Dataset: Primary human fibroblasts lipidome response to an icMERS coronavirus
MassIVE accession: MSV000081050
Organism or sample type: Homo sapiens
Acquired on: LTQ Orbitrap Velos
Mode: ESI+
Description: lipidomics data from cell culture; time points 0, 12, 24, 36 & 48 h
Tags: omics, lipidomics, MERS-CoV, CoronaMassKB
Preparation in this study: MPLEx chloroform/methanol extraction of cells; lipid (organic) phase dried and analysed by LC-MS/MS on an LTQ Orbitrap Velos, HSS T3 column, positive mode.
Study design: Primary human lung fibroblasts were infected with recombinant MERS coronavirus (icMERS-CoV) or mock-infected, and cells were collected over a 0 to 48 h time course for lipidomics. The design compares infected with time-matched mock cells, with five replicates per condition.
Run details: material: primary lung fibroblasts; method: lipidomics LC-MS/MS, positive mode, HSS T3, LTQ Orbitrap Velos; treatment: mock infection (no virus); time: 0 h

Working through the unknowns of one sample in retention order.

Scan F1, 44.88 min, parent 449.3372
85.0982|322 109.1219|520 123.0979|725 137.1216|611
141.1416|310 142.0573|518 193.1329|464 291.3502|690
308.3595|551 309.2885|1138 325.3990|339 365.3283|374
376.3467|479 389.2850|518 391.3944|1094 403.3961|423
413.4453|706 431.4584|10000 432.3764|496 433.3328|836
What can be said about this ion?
Best ion formula, uncertain: C26H45N2O4+. This scan alone may not settle the call. Much of the strong signal is not assigned to this ion.

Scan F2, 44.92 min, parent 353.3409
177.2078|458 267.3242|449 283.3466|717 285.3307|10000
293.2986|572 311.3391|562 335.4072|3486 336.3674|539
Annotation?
Best ion formula, uncertain: C23H45O2+. This scan alone may not settle the call. Much of the strong signal is not assigned to this ion.

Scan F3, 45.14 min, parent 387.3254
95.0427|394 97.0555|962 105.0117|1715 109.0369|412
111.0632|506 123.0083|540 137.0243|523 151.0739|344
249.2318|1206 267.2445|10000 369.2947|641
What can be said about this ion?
The ion is C26H43O2+. This scan alone may not settle the call. Much of the strong signal is not assigned to this ion.

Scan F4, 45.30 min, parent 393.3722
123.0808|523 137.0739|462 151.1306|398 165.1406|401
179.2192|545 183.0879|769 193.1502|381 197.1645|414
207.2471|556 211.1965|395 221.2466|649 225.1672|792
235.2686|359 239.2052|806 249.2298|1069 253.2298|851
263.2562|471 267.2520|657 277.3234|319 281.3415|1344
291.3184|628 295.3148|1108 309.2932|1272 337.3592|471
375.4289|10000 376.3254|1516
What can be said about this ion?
Best ion formula, uncertain: C26H49O2+. This scan alone may not settle the call. Much of the strong signal is not assigned to this ion.

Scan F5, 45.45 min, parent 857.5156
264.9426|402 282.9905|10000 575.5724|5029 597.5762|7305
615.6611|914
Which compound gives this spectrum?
Best ion formula, uncertain: C43H79NaO13P+. This scan alone may not settle the call.

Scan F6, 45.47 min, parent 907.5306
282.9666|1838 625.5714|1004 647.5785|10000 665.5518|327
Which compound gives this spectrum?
The ion is C47H81NaO13P+. This scan alone may not settle the call.

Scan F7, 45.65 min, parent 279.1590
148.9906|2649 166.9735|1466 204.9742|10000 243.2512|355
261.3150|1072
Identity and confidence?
The ion is C16H23O4+. This scan alone may not settle the call. Much of the strong signal is not assigned to this ion.

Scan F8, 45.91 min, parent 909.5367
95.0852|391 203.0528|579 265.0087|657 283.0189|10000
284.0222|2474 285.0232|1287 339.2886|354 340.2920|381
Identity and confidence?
Tentatively the lipid PI 38:5 (C47H81O13P, [M+Na]+). The selected precursor is its M+2 isotope peak.
